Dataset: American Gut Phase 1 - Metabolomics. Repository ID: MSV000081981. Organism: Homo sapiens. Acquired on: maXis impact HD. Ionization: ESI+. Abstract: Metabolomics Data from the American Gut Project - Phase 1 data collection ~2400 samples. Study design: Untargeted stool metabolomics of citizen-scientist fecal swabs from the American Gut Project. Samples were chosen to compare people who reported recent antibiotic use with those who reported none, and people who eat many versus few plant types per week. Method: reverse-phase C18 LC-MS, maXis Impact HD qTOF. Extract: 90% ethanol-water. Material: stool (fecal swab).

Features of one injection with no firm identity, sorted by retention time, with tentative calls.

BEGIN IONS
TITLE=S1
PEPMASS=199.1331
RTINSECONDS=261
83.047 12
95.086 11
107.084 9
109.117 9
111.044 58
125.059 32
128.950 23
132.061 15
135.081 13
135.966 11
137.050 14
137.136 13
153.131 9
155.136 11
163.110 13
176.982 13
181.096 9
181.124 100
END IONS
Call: Ion formula probably C11H19O3+.

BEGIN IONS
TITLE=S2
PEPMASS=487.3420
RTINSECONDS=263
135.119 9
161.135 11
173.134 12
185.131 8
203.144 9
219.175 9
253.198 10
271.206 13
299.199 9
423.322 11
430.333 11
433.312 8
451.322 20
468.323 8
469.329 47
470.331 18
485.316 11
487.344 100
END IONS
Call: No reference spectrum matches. No confident formula. Precursor loses H2O to 469.329.

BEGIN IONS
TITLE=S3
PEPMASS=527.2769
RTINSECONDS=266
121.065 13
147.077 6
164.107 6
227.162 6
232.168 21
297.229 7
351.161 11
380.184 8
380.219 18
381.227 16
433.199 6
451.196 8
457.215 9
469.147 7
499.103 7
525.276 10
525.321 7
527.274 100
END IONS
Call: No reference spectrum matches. Candidate ion formulas, none certain: C26H43N2O7S+ 0.09. By mass alone: 164.107 C10H14NO+, 121.065 C8H9O+.

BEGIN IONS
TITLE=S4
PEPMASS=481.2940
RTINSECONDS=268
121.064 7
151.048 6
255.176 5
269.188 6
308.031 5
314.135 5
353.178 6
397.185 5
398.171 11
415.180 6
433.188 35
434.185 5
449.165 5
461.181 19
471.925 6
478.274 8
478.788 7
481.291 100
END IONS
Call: Ion formula C28H42NaO5+; adduct and structure open. Another ion of the same compound would help confirm this.

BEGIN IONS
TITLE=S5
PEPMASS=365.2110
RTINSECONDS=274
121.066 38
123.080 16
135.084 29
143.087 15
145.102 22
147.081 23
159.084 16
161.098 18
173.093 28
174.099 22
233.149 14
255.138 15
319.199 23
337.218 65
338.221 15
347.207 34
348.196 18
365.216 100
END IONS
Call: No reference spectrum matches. No confident formula. By mass alone: 123.080 C8H11O+.

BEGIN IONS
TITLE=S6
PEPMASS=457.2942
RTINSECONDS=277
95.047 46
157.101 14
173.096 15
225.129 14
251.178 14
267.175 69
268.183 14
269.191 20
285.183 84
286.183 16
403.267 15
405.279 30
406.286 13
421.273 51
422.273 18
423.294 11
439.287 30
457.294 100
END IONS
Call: Ion formula C28H41O5+; adduct and structure open.

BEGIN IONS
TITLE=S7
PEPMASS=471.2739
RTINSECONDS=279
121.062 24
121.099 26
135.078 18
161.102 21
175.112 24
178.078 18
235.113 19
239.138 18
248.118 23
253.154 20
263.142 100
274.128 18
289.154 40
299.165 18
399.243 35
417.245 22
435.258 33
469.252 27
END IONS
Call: Ion formula C28H39O6+; adduct and structure open. This scan alone may not settle the call. Much of the strong signal is not assigned to this ion.

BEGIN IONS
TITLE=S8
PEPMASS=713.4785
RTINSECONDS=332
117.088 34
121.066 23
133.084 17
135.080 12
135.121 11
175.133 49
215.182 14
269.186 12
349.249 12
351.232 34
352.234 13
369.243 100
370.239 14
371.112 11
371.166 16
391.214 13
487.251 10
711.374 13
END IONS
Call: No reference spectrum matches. No confident formula. By mass alone: 135.080 C9H11O+.

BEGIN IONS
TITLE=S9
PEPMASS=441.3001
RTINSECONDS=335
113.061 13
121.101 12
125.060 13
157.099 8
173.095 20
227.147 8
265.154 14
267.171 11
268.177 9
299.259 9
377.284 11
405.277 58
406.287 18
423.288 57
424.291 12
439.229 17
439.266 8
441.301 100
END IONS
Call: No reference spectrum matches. No confident formula. Precursor loses H2O to 423.288, 2 H2O to 405.277. By mass alone: 121.101 C9H13+.

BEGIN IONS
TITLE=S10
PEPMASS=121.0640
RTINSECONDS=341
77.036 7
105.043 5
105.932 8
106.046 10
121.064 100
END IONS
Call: Ion formula probably C8H9O+. May be an in-source fragment.

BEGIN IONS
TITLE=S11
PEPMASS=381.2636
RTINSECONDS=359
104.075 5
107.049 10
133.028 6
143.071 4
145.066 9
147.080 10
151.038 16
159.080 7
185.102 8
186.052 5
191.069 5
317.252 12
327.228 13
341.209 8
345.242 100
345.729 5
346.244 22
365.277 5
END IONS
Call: Ion formula probably C22H37O5+. This spectrum alone may not be enough to confirm it.
Annotated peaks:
  345.242: C22H33O3+ (2 H2O lost)
  327.228: C22H31O2+ (3 H2O lost)
  191.069: C11H11O3+
  159.080: C11H11O+
  151.038: C8H7O3+
  147.080: C10H11O+
  133.028: C8H5O2+
  107.049: C7H7O+

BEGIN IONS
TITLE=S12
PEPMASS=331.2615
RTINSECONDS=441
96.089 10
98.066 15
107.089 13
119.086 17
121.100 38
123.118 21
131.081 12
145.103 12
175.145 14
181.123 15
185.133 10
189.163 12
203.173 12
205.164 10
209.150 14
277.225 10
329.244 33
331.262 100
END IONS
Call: Ion formula probably C22H35O2+.

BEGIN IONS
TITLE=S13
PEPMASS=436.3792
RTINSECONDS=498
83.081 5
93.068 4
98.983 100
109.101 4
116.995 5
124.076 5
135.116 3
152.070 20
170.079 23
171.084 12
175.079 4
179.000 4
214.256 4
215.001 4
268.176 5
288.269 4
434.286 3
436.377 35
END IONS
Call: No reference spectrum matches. No confident formula. By mass alone: 152.070 C8H10NO2+, 124.076 C7H10NO+.

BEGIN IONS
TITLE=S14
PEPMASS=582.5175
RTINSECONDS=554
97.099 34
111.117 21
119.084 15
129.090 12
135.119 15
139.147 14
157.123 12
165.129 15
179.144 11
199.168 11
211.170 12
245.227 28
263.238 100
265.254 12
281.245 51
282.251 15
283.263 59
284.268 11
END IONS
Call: Ion formula probably C36H69O5+. The selected precursor is its M+1 isotope peak.
